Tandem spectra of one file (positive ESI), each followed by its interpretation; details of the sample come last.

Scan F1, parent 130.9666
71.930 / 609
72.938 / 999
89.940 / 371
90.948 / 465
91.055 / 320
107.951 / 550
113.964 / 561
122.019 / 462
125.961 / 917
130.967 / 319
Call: Likely inorganic or metal-containing ion. (p = 0.80). It comes off at 165 s.

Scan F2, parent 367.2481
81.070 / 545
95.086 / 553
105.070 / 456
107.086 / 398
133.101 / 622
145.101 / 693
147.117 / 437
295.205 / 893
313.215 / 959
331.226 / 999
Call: C21H35O5+; most likely C21H34O5 as [M+H]+. No structure assigned. Likely class: Steroids and steroid derivatives. (p = 0.95). It comes off at 168 s.
Fragment ions: 81.070: C6H9+; 95.086: C7H11+; 105.070: C8H9+; 107.086: C8H11+; 133.101: C10H13+; 145.101: C11H13+; 147.117: C11H15+; 295.205: C21H27O+ (loss of H8O4)
Ranked candidates for C21H34O5 [M+H]+: Cortolone, CC12CCC(O)CC1CCC1C2C(=O)CC2(C)C1CCC2(O)C(O)CO, p=19%; CC12CC(=O)C3C(CCC4C(O)C(O)CCC43C)C1CCC2C(O)CO (in silico), p=3%; none of these, p=78%

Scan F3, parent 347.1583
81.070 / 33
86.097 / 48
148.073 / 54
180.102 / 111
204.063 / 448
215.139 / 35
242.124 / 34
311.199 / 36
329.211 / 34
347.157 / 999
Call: Fragments with one fitting formula: 86.097 C5H12N+, 81.070 C6H9+. It comes off at 169 s.

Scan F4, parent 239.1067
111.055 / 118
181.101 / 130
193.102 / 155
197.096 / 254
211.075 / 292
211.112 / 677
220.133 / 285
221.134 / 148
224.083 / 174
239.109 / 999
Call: Mass differences fit CO to 211.112, C2H4 to 211.075, C2H2O to 197.096, CH2O2 to 193.102. It comes off at 170 s.

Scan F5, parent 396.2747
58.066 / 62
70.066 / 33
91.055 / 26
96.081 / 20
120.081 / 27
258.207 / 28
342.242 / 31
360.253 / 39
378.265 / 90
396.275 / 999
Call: C22H38NO5+; most likely C22H37NO5 as [M+H]+. No structure assigned. (p = 0.70). It comes off at 170 s.
Fragment ions: 58.066: C3H8N+; 70.066: C4H8N+; 91.055: C7H7+; 96.081: C6H10N+; 120.081: C8H10N+; 258.207: C14H28NO3+ (loss of C8H10O2); 360.253: C22H34NO3+ (loss of 2 H2O); 378.265: C22H36NO4+ (loss of H2O); 396.275: precursor

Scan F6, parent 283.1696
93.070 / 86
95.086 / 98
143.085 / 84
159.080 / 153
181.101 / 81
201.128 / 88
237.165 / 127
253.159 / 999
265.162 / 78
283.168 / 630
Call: Composition C19H23O2+; not identified further. A better scan would help confirm this. (p = 0.96). It comes off at 171 s.
Fragment ions: 93.070: C7H9+ (loss of C12H14O2); 95.086: C7H11+ (loss of C12H12O2); 143.085: C11H11+ (loss of C8H12O2); 159.080: C11H11O+ (loss of C8H12O); 181.101: C14H13+ (loss of C5H10O2); 201.128: C14H17O+ (loss of C5H6O); 253.159: C18H21O+ (loss of CH2O); 283.168: precursor

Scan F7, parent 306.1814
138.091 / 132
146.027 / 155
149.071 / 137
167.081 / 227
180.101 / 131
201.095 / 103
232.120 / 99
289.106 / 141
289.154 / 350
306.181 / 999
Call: Tentative composition C16H24N3O3+. (p = 0.81). It comes off at 172 s.
Fragment ions: 138.091: C8H12NO+ (loss of C8H12N2O2); 149.071: C8H9N2O+ (loss of C8H15NO2); 167.081: C8H11N2O2+ (loss of C8H13NO); 180.101: C10H14NO2+ (loss of C6H10N2O); 289.154: C16H21N2O3+ (loss of NH3); 306.181: precursor

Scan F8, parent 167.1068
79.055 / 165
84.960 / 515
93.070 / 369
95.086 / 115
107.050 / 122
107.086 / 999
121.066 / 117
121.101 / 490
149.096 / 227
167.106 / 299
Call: Mass differences fit H2O to 149.096, CH2O2 to 121.101, C2H6O to 121.066, C2H4O2 to 107.086. Fragments with one fitting formula: 149.096 C10H13O+, 121.101 C9H13+, 121.066 C8H9O+, 107.086 C8H11+, 107.050 C7H7O+, 95.086 C7H11+, 93.070 C7H9+, 79.055 C6H7+. It comes off at 172 s.

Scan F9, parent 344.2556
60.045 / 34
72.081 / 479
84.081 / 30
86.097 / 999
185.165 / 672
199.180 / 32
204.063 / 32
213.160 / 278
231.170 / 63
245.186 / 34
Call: Tentatively Val-Leu-Ile, CCC(C)C(NC(=O)C(CC(C)C)NC(=O)C(N)C(C)C)C(=O)O or a related isomer (C17H33N3O4, [M+H]+). Likely class: Polypeptides. (p = 0.52). It comes off at 173 s.
Fragment ions: 72.081: C4H10N+; 86.097: C5H12N+; 185.165: C10H21N2O+ (loss of C7H13NO3); 213.160: C11H21N2O2+ (loss of C6H13NO2); 231.170: C11H23N2O3+ (loss of C6H11NO)
Ranked candidates for C17H33N3O4 [M+H]+: Val-Ile-Ile, CCC(C)C(NC(=O)C(NC(=O)C(N)C(C)C)C(C)CC)C(=O)O, p=6%; Val-Ile-Leu, CCC(C)C(NC(=O)C(N)C(C)C)C(=O)NC(CC(C)C)C(=O)O, p=4%; Val-Leu-Ile, CCC(C)C(NC(=O)C(CC(C)C)NC(=O)C(N)C(C)C)C(=O)O, p=3%; none of these, p=87%

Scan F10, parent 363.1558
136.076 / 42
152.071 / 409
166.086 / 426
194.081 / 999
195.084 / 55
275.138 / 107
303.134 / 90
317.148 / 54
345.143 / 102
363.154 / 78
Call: Tentative composition C21H24NaO4+. Another ion of the same compound would help confirm this. Some main peaks are unassigned, so the spectrum may be mixed. It comes off at 173 s.

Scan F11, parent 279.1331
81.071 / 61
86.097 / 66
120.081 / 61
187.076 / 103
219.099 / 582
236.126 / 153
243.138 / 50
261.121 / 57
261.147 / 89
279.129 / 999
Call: Fragments with one fitting formula: 120.081 C8H10N+, 86.097 C5H12N+, 81.071 C6H9+. It comes off at 175 s.

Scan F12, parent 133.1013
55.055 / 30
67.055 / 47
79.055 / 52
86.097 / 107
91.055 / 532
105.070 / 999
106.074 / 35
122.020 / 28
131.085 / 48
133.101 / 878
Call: Mass differences fit C2H4 to 105.070, C3H6 to 91.055. Fragments with one fitting formula: 105.070 C8H9+, 91.055 C7H7+, 79.055 C6H7+. It comes off at 177 s.

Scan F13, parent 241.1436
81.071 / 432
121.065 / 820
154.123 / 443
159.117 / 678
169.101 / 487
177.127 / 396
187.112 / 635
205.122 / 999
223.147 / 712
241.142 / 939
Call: Mass differences fit 2 H2O to 205.122, 3 H2O to 187.112, CH2O2 + H2O to 177.127. Fragments with one fitting formula: 121.065 C8H9O+. It comes off at 177 s.

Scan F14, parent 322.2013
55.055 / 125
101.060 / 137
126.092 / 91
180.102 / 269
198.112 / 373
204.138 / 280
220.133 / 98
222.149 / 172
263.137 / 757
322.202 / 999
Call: Composition C18H28NO4+; not identified further. (p = 0.98). It comes off at 178 s.
Fragment ions: 55.055: C4H7+; 101.060: C5H9O2+; 126.092: C7H12NO+ (loss of C11H16O3); 180.102: C10H14NO2+ (loss of C8H14O2); 198.112: C10H16NO3+ (loss of C8H12O); 204.138: C13H18NO+ (loss of C5H10O3); 220.133: C13H18NO2+ (loss of C5H10O2); 222.149: C13H20NO2+ (loss of C5H8O2); 322.202: precursor

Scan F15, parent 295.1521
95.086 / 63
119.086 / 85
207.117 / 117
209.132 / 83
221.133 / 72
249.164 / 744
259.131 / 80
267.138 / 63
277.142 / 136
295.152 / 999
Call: Tentative formulas, best first: C20H23S+ (65% of fragment height). Mass differences fit H2O to 277.142, 2 H2O to 259.131. Fragments with one fitting formula: 119.086 C9H11+, 95.086 C7H11+. It comes off at 178 s.

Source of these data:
Source: Rattus norvegicus
Mass spectrometer: Q Exactive
Preparation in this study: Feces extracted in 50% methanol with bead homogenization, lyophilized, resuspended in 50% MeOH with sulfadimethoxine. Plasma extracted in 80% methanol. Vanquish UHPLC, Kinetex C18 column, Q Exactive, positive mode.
Time: time point 2
Method: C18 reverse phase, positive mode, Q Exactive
Treatment: prebiotic diet (GOS and polydextrose)
Latitude and longitude as deposited: 42.06 N, 87.67 W
Strain: Sprague Dawley
Extract: methanol-water methanol-water (1:1)
Material: feces
Dataset: ONR Primary - Stool and Plasma
Accession: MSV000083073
